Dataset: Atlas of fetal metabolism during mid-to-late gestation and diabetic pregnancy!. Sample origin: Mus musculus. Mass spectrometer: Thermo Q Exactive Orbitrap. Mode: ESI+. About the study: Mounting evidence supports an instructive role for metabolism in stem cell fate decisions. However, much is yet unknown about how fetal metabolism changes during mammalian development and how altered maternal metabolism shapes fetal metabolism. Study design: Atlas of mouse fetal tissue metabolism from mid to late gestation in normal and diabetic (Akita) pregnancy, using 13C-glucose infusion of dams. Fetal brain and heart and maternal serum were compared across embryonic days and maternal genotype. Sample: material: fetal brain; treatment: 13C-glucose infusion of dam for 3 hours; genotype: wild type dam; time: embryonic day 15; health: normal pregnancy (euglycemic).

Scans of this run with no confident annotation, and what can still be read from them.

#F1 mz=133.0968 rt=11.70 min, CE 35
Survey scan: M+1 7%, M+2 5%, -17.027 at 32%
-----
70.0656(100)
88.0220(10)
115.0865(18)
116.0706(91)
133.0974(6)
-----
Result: [M+H]+ of C5H12N2O2, probably Ornithine, NCCCC(N)C(=O)O. (p = 0.83).
Fragment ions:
- 70.0656: C4H8N+ loss of CH5NO2
- 115.0865: C5H11N2O+ loss of H2O
- 116.0706: C5H10NO2+ loss of NH3
- 133.0974: precursor
Ranked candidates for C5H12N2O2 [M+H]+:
- Ornithine, NCCCC(N)C(=O)O (0.83)
- other (0.17)

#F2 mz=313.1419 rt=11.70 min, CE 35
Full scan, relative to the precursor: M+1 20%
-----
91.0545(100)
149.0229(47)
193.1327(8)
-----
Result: Likely Benzyl butyl phthalate, CCCCOC(=O)c1ccccc1C(=O)OCc1ccccc1 or a close isomer (C19H20O4, [M+H]+). Likely class: Benzene and substituted derivatives. (p = 0.86).
Fragment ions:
- 91.0545: C7H7+
- 149.0229: C8H5O3+
Ranked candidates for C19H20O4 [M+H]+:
- Benzyl butyl phthalate, CCCCOC(=O)c1ccccc1C(=O)OCc1ccccc1 (0.86)
- other (0.14)

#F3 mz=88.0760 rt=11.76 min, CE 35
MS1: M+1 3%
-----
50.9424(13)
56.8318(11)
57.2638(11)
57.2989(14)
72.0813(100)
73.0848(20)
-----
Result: Best ion formula, uncertain: C4H10NO+.

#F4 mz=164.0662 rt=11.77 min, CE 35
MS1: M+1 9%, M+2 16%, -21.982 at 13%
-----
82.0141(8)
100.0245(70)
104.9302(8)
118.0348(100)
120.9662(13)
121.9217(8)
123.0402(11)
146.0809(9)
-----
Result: Likely magnesium adduct ion: MgC6H10N3O+. (p = 0.65)

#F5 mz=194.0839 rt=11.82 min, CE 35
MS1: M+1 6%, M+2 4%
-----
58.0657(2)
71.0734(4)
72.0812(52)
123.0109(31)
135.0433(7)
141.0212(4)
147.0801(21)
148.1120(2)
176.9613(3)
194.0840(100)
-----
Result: Best ion formula, uncertain: C7H16NO3S+. (p = 0.77).
Fragment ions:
- 72.0812: C4H10N+
- 123.0109: C3H7O3S+ loss of C4H9N
- 194.0840: precursor

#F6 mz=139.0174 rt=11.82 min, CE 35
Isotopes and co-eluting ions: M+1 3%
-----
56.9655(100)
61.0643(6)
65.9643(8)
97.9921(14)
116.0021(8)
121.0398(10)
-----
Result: Likely calcium adduct ion: CaC4H7N2O+. (p = 0.92)

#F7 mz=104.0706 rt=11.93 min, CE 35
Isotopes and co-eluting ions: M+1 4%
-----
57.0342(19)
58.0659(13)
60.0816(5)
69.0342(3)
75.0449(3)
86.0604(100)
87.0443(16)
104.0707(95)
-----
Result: Tentatively 3-aminoisobutanoic acid, CC(CN)C(=O)O (C4H9NO2, [M+H]+). (p = 0.62).
Fragment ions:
- 57.0342: C3H5O+ loss of CH5NO
- 58.0659: C3H8N+ loss of CH2O2
- 60.0816: C3H10N+ loss of CO2
- 86.0604: C4H8NO+ loss of H2O
- 87.0443: C4H7O2+ loss of NH3
- 104.0707: precursor
Ranked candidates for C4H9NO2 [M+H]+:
- 3-aminoisobutanoic acid, CC(CN)C(=O)O (0.62)
- other (0.38)

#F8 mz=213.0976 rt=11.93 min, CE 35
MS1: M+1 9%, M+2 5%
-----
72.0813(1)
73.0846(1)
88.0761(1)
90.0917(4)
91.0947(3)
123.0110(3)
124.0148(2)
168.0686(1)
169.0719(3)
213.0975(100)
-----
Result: Ion formula C7H18NO4S+; adduct and structure open. The selected precursor is its M+1 isotope peak. (p = 0.98)

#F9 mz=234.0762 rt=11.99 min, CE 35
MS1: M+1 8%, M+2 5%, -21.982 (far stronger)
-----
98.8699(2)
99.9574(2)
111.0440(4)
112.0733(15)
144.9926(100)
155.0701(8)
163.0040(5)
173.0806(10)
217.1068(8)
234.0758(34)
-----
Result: Tentatively C[N+](C)(CCO)CCCS(=O)(=O)[O-] (C7H17NO4S, [M+Na]+). (p = 0.59).
Fragment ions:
- 111.0440: C6H7O2+
- 112.0733: C4H11NNaO+
- 144.9926: C3H6NaO3S+ loss of C4H11NO
- 163.0040: C3H8NaO4S+ loss of C4H9N
- 234.0758: precursor
Ranked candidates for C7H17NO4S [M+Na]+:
- C[N+](C)(CCO)CCCS(=O)(=O)[O-] (0.59)
- other (0.41)

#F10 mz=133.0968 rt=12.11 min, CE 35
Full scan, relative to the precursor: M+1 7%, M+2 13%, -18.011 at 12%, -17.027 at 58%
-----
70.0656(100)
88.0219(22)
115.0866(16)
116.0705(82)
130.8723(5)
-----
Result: [M+H]+ of C5H12N2O2, probably Ornithine, NCCCC(N)C(=O)O. (p = 0.82).
Fragment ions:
- 70.0656: C4H8N+ loss of CH5NO2
- 115.0866: C5H11N2O+ loss of H2O
- 116.0705: C5H10NO2+ loss of NH3
Ranked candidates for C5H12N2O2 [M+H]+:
- Ornithine, NCCCC(N)C(=O)O (0.82)
- other (0.18)

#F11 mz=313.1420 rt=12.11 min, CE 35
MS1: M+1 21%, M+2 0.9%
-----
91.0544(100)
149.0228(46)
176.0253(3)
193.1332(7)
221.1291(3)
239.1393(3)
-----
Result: Likely Benzyl butyl phthalate, CCCCOC(=O)c1ccccc1C(=O)OCc1ccccc1 or a close isomer (C19H20O4, [M+H]+). (p = 0.86).
Fragment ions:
- 91.0544: C7H7+
- 149.0228: C8H5O3+
Ranked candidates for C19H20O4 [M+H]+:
- Benzyl butyl phthalate, CCCCOC(=O)c1ccccc1C(=O)OCc1ccccc1 (0.86)
- other (0.14)

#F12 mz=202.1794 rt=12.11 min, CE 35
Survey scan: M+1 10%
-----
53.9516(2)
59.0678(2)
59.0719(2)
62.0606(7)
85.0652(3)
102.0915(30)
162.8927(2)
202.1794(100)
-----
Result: [M+H]+ of C11H23NO2, probably 4-Hydroxy-1-(2-hydroxyethyl)-2,2,6,6-tetramethylpiperidine, CC1(C)CC(O)CC(C)(C)N1CCO. (p = 0.77).
Fragment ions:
- 62.0606: C2H8NO+
- 85.0652: C5H9O+
- 102.0915: C5H12NO+
- 202.1794: precursor
Ranked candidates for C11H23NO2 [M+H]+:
- 4-Hydroxy-1-(2-hydroxyethyl)-2,2,6,6-tetramethylpiperidine, CC1(C)CC(O)CC(C)(C)N1CCO (0.77)
- 1-(2-hydroxyethyl)-2,2,5,6-tetramethylpiperidin-4-ol, CC1C(O)CC(C)(C)N(CCO)C1C (0.04)
- 1-(2-hydroxyethyl)-2,2,5,5-tetramethylpiperidin-4-ol, CC1(C)CN(CCO)C(C)(C)CC1O (0.04)
- other (0.15)

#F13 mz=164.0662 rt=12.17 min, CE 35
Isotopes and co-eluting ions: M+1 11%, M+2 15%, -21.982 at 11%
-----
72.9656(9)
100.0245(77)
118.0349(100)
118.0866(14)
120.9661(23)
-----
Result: Likely magnesium adduct ion: MgC6H10N3O+. This scan alone may not settle the call. (p = 0.88)

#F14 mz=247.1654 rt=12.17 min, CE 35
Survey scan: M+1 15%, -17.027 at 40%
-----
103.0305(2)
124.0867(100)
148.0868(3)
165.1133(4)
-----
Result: Best ion formula, uncertain: C12H19N6+. (p = 0.70).
Fragment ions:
- 124.0867: C6H10N3+
- 165.1133: C8H13N4+ loss of C4H6N2

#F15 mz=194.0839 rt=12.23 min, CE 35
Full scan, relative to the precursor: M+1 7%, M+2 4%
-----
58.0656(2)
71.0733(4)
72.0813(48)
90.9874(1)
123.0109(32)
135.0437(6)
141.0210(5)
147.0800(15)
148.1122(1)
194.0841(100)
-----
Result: Best ion formula, uncertain: C7H16NO3S+. (p = 0.77).
Fragment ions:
- 72.0813: C4H10N+
- 123.0109: C3H7O3S+ loss of C4H9N
- 194.0841: precursor

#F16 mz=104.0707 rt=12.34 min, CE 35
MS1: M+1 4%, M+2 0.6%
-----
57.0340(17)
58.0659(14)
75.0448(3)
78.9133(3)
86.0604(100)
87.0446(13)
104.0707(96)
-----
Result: Tentatively 3-aminoisobutanoic acid, CC(CN)C(=O)O (C4H9NO2, [M+H]+). (p = 0.62).
Fragment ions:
- 57.0340: C3H5O+ loss of CH5NO
- 58.0659: C3H8N+ loss of CH2O2
- 86.0604: C4H8NO+ loss of H2O
- 87.0446: C4H7O2+ loss of NH3
- 104.0707: precursor
Ranked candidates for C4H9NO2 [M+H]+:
- 3-aminoisobutanoic acid, CC(CN)C(=O)O (0.62)
- other (0.38)

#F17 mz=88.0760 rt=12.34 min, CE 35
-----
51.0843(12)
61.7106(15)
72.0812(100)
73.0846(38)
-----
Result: Ion formula C4H10NO+; adduct and structure open.

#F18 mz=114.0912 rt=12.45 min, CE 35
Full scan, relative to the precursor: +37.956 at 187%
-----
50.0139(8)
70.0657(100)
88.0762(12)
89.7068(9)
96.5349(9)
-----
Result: C6H12NO+; most likely C6H11NO as [M+H]+. No structure assigned. (p = 0.72).
Fragment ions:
- 70.0657: C4H8N+ loss of C2H4O
- 88.0762: C4H10NO+ loss of C2H2
Ranked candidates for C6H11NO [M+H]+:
- 2,4,5-trimethyl-2,5-dihydro-1,3-oxazole, CC1=NC(C)OC1C (0.26)
- other (0.74)

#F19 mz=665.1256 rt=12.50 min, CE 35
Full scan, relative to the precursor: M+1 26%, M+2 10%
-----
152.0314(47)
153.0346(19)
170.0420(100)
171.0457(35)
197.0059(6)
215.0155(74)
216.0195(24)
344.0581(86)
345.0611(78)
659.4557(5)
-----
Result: Best ion formula, uncertain: C22H30N2NaO20+. (p = 0.59).
Fragment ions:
- 152.0314: C5H7NNaO3+
- 170.0420: C5H9NNaO4+
- 197.0059: C6H6NaO6+
- 344.0581: C11H15NNaO10+

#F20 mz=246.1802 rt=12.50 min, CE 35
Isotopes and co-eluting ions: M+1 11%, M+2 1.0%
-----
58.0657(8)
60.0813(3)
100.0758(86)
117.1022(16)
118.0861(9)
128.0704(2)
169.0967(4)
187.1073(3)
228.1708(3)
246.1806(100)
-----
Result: C11H24N3O3+; most likely C11H24N3O3 as [M]+. No structure assigned. (p = 0.71).
Fragment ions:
- 58.0657: C3H8N+
- 100.0758: C5H10NO+
- 117.1022: C5H13N2O+
- 118.0861: C5H12NO2+
- 169.0967: C8H13N2O2+ loss of C3H11NO
- 246.1806: precursor
Ranked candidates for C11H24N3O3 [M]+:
- C[N+](C)(C)CC(=O)NCCCCC(N)C(=O)O (0.22)
- C[N+](C)(C)CC(=O)NC(CCCCN)C(=O)O (in silico) (0.12)
- other (0.66)

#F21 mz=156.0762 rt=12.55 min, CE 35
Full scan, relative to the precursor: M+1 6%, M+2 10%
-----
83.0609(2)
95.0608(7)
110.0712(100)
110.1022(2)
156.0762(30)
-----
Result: [M+H]+ of C6H9N3O2, probably histidine, NC(Cc1c[nH]cn1)C(=O)O. Likely class: Carboxylic acids and derivatives. (p = 0.90).
Fragment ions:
- 95.0608: C5H7N2+ loss of CH3NO2
- 110.0712: C5H8N3+ histidine immonium
- 156.0762: precursor
Ranked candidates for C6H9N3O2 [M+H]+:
- histidine, NC(Cc1c[nH]cn1)C(=O)O (0.90)
- other (0.10)

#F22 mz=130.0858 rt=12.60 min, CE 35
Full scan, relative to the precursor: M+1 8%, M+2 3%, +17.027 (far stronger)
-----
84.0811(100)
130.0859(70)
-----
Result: C6H12NO2+; most likely C6H11NO2 as [M+H]+. No structure assigned. (p = 0.77).
Fragment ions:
- 84.0811: C5H10N+ loss of CH2O2
- 130.0859: precursor
Ranked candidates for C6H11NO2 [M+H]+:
- cycloleucine, NC1(C(=O)O)CCCC1 (0.11)
- other (0.89)

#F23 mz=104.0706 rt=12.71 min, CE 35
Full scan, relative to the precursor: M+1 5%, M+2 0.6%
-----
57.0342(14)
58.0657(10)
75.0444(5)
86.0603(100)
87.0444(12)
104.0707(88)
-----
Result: Tentatively 3-aminoisobutanoic acid, CC(CN)C(=O)O (C4H9NO2, [M+H]+). (p = 0.62).
Fragment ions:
- 57.0342: C3H5O+ loss of CH5NO
- 58.0657: C3H8N+ loss of CH2O2
- 75.0444: C3H7O2+ loss of CH3N
- 86.0603: C4H8NO+ loss of H2O
- 87.0444: C4H7O2+ loss of NH3
- 104.0707: precursor
Ranked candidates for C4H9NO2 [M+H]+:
- 3-aminoisobutanoic acid, CC(CN)C(=O)O (0.62)
- other (0.38)

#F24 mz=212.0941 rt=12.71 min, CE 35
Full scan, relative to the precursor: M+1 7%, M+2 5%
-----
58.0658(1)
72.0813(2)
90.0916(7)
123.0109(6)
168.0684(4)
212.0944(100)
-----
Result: Ion formula C7H18NO4S+; adduct and structure open. (p = 1.00).
Fragment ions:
- 58.0658: C3H8N+
- 72.0813: C4H10N+
- 90.0916: C4H12NO+
- 123.0109: C3H7O3S+ loss of C4H11NO
- 168.0684: C5H14NO3S+ loss of C2H4O
- 212.0944: precursor
Ranked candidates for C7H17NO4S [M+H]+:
- C[N+](C)(CCO)CCCS(=O)(=O)[O-] (0.30)
- other (0.70)

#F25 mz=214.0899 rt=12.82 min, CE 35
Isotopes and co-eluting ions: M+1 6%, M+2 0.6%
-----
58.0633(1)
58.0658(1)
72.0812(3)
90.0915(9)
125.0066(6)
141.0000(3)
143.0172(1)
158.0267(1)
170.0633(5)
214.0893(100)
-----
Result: Best ion formula, uncertain: C7H18NO4S+. The selected precursor is its M+2 isotope peak.

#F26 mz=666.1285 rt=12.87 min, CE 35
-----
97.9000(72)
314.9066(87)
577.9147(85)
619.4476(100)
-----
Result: Reads as inorganic or metal-containing ion. (p = 0.65)

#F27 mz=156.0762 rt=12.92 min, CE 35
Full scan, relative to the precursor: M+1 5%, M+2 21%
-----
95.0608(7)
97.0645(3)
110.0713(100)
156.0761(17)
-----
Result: C6H10N3O2+; most likely C6H9N3O2 as [M+H]+. No structure assigned. (p = 0.81).
Fragment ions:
- 95.0608: C5H7N2+ loss of CH3NO2
- 110.0713: C5H8N3+ loss of CH2O2
- 156.0761: precursor
Ranked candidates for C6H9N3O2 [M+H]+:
- histidine, NC(Cc1c[nH]cn1)C(=O)O (0.35)
- 3-(1-Pyrazolyl)-alanine, NC(Cn1cccn1)C(=O)O (0.04)
- Cc1ncc(N)n1CC(=O)O (in silico) (0.03)
- other (0.58)

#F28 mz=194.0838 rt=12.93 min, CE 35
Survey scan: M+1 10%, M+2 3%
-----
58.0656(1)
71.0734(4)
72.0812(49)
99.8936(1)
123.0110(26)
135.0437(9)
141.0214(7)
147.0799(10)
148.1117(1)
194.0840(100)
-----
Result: Best ion formula, uncertain: C7H16NO3S+. (p = 0.77).
Fragment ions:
- 72.0812: C4H10N+
- 123.0110: C3H7O3S+ loss of C4H9N
- 194.0840: precursor

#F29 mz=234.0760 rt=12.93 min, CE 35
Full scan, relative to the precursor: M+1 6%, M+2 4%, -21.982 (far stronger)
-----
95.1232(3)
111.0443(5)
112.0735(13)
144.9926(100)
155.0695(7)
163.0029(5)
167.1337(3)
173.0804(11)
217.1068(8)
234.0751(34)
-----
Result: Tentatively C[N+](C)(CCO)CCCS(=O)(=O)[O-] (C7H17NO4S, [M+Na]+). (p = 0.59).
Fragment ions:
- 111.0443: C6H7O2+
- 112.0735: C4H11NNaO+
- 144.9926: C3H6NaO3S+ loss of C4H11NO
- 163.0029: C3H8NaO4S+ loss of C4H9N
- 234.0751: precursor
Ranked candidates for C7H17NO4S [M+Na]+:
- C[N+](C)(CCO)CCCS(=O)(=O)[O-] (0.59)
- other (0.41)

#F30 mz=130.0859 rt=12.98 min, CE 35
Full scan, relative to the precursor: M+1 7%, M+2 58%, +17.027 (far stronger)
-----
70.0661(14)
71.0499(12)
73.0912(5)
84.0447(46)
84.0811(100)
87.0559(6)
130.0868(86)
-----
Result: Tentatively Pipecolic acid, O=C(O)C1CCCCN1 (C6H11NO2, [M+H]+). (p = 0.69).
Fragment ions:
- 70.0661: C4H8N+ loss of C2H4O2
- 71.0499: C4H7O+ loss of C2H5NO
- 84.0447: C4H6NO+ loss of C2H6O
- 84.0811: C5H10N+ loss of CH2O2
- 130.0868: precursor
Ranked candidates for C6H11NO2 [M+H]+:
- Pipecolic acid, O=C(O)C1CCCCN1 (0.69)
- other (0.31)

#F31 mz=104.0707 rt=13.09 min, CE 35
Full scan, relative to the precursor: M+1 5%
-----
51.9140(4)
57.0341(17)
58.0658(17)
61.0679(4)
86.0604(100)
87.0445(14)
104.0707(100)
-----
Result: Tentatively 3-aminoisobutanoic acid, CC(CN)C(=O)O (C4H9NO2, [M+H]+). (p = 0.62).
Fragment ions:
- 57.0341: C3H5O+ loss of CH5NO
- 58.0658: C3H8N+ loss of CH2O2
- 86.0604: C4H8NO+ loss of H2O
- 87.0445: C4H7O2+ loss of NH3
- 104.0707: precursor
Ranked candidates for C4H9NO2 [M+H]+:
- 3-aminoisobutanoic acid, CC(CN)C(=O)O (0.62)
- other (0.38)

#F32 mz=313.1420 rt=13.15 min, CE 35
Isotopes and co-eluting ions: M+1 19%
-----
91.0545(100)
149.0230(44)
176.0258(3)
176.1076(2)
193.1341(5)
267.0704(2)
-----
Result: Likely Benzyl butyl phthalate, CCCCOC(=O)c1ccccc1C(=O)OCc1ccccc1 or a close isomer (C19H20O4, [M+H]+). (p = 0.86).
Fragment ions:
- 91.0545: C7H7+
- 149.0230: C8H5O3+
Ranked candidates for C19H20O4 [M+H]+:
- Benzyl butyl phthalate, CCCCOC(=O)c1ccccc1C(=O)OCc1ccccc1 (0.86)
- other (0.14)

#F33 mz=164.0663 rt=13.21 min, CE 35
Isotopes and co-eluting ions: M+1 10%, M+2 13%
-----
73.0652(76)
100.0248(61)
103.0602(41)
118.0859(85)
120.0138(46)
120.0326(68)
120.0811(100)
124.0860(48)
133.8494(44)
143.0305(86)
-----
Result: Likely magnesium adduct ion: MgC6H10N3O+. This scan alone may not settle the call. (p = 0.88)

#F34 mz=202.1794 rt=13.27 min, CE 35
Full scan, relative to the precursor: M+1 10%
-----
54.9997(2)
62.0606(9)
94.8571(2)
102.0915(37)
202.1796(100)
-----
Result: [M+H]+ of C11H23NO2, probably 4-Hydroxy-1-(2-hydroxyethyl)-2,2,6,6-tetramethylpiperidine, CC1(C)CC(O)CC(C)(C)N1CCO. (p = 0.77).
Fragment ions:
- 62.0606: C2H8NO+
- 102.0915: C5H12NO+
- 202.1796: precursor
Ranked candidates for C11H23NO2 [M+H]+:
- 4-Hydroxy-1-(2-hydroxyethyl)-2,2,6,6-tetramethylpiperidine, CC1(C)CC(O)CC(C)(C)N1CCO (0.77)
- other (0.23)
